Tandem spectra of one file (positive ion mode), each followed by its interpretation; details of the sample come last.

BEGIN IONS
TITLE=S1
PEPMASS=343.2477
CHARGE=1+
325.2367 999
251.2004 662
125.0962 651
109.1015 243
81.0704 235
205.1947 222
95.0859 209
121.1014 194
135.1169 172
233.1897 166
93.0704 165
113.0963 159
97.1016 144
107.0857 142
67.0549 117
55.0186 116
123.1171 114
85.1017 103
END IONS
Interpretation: Ion C19H35O5+, likely [M+H]+ of C19H34O5; structure open. Observed at 8.4 min.

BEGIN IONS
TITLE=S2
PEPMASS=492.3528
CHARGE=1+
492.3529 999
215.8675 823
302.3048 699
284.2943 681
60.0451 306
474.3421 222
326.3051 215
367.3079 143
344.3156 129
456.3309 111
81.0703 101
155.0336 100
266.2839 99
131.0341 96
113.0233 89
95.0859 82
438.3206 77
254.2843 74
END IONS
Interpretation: Fragment formulas: 474.3421 C25H48NO7+, 326.3051 C20H40NO2+, 284.2943 C18H38NO+, 60.0451 C2H6NO+. Ion C25H50NO8+, likely [M+H]+ of C25H49NO8; structure open. Observed at 8.5 min.

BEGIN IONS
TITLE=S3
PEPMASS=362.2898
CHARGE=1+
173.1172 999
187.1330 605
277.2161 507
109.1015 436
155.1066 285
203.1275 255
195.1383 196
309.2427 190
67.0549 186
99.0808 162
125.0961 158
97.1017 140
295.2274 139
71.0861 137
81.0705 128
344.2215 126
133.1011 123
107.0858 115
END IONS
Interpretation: Fragments: 277.2161 C18H29O2+, 203.1275 C10H19O4+, 187.1330 C10H19O3+, 173.1172 C9H17O3+, 155.1066 C9H15O2+, 109.1015 C8H13+. Ion C19H40NO5+, likely [M+NH4]+ of C19H36O5; structure open. Likely class: Fatty Acyls. Observed at 8.5 min.

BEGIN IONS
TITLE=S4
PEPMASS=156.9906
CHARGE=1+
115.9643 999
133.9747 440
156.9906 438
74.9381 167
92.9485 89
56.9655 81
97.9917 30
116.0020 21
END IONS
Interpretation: Likely inorganic or metal-containing ion. Observed at 8.5 min.

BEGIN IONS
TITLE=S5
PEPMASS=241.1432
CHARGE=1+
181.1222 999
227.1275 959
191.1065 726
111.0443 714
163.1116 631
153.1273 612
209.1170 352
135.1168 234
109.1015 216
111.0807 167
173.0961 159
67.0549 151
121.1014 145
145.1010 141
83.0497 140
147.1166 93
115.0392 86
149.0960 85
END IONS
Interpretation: Assigned ions: 227.1275 C12H19O4+, 191.1065 C12H15O2+, 181.1222 C11H17O2+, 163.1116 C11H15O+, 153.1273 C10H17O+, 111.0443 C6H7O2+. Ion C13H21O4+, likely [M+H]+ of C13H20O4; structure open. Observed at 8.5 min.
Structure candidates for C13H20O4 [M+H]+, most likely first: methyl 7-(3-hydroxy-5-oxocyclopenten-1-yl)heptanoate, COC(=O)CCCCCCC1=CC(O)CC1=O (0.09) | methyl 7-(2,5-dioxocyclopentyl)heptanoate, COC(=O)CCCCCCC1C(=O)CCC1=O (0.09) | methyl 7-(2-methyl-5-oxo-2H-furan-4-yl)heptanoate, COC(=O)CCCCCCC1=CC(C)OC1=O (0.04) | methyl 7-(4-hydroxy-5-oxocyclopenten-1-yl)heptanoate, COC(=O)CCCCCCC1=CCC(O)C1=O (0.04) | something else (0.74)

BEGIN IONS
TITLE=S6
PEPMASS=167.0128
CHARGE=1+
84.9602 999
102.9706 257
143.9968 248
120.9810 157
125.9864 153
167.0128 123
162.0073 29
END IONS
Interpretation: Likely inorganic or metal-containing ion. Observed at 8.6 min.

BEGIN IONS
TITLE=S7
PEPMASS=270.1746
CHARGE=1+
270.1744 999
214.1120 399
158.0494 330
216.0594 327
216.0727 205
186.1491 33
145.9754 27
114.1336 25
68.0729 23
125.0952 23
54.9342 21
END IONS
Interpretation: Ion C12H24N5S+, likely [M+H]+ of C12H23N5S; structure open. A better scan would help confirm this. Observed at 8.6 min.
Structure candidates for C12H23N5S [M+H]+, most likely first: CSc1nc(NCC(C)C)nc(NCC(C)C)n1 (0.05) | CSc1nc(NC(C)(C)C)nc(NC(C)(C)C)n1 (0.05) | something else (0.90)

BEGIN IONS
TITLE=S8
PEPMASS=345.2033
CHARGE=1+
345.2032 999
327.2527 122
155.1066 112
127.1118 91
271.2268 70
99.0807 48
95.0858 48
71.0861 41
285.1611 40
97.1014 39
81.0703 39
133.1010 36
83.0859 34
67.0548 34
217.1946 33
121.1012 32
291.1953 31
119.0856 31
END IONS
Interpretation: Ion formula C19H30NaO4+; adduct and structure open. This ion alone may not settle the call. Observed at 8.6 min.

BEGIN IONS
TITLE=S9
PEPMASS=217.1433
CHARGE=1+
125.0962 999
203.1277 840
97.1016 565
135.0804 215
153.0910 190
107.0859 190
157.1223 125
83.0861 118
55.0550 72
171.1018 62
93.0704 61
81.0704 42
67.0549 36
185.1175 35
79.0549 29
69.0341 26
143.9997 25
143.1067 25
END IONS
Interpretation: Assigned ions: 203.1277 C10H19O4+, 125.0962 C8H13O+. Likely Dimethyl azelate, COC(=O)CCCCCCCC(=O)OC (C11H20O4, [M+H]+). Likely class: Fatty Acyls. Observed at 8.7 min.
Structure candidates for C11H20O4 [M+H]+, most likely first: Dimethyl azelate, COC(=O)CCCCCCCC(=O)OC (0.71) | 10-Methoxy-10-oxodecanoic acid, COC(=O)CCCCCCCCC(=O)O (0.04) | something else (0.25)

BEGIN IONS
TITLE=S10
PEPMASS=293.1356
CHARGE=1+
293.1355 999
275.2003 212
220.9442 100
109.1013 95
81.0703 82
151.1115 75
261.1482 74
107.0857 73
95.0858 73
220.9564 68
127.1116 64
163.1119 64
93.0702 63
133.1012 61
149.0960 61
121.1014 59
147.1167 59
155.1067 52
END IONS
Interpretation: Fragment formulas: 151.1115 C10H15O+, 109.1013 C8H13+, 81.0703 C6H9+. Tentative composition C14H22NaO5+. Observed at 8.7 min.

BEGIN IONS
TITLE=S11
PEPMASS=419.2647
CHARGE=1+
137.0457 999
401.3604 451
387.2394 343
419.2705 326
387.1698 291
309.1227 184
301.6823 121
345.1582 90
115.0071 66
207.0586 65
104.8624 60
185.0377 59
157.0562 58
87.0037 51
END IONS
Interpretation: Ion C22H35N4O4+, likely [M+H]+ of C22H34N4O4; structure open. A better scan would help confirm this. Observed at 8.7 min.

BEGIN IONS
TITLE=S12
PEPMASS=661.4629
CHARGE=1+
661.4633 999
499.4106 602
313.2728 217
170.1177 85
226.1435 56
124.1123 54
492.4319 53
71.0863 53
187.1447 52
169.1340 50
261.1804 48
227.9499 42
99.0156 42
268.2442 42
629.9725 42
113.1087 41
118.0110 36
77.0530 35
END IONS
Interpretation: Neutral losses: C6H10O5 to 499.4106. By mass alone: 170.1177 C9H16NO2+, 169.1340 C9H17N2O+, 124.1123 C8H14N+. Observed at 8.8 min.

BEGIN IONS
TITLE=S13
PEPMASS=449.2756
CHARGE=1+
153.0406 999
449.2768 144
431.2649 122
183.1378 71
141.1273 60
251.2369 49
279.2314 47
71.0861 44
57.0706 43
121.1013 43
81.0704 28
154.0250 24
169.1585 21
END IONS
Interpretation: Fragment formulas: 431.2649 C23H35N4O4+, 183.1378 C11H19O2+, 153.0406 C5H5N4O2+. Tentative composition C23H37N4O5+. Observed at 8.8 min.

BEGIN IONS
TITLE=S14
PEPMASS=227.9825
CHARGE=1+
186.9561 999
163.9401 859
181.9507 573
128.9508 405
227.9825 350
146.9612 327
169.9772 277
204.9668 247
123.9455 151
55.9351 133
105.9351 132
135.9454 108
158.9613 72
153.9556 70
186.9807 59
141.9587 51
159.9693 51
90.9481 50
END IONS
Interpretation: Likely inorganic or metal-containing ion. Observed at 8.8 min.

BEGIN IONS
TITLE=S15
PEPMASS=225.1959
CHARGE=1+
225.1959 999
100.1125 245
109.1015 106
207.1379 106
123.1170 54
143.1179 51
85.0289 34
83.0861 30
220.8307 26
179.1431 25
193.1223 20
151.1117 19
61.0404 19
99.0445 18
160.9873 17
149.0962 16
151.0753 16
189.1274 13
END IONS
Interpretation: Peaks explained: 109.1015 C8H13+, 100.1125 C6H14N+. [M+H]+ of C13H24N2O; probably Dicyclohexylurea, O=C(NC1CCCCC1)NC1CCCCC1 or a near isomer. Observed at 8.9 min.
Structure candidates for C13H24N2O [M+H]+, most likely first: Dicyclohexylurea, O=C(NC1CCCCC1)NC1CCCCC1 (0.25) | something else (0.75)

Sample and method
Source given for the study: environmental samples
Study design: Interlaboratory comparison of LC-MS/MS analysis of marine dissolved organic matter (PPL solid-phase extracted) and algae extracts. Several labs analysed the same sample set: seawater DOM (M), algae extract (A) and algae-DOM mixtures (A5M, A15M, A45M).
Method: laboratory 8
Extract: PPL solid-phase extraction
Material: algae extract
Study: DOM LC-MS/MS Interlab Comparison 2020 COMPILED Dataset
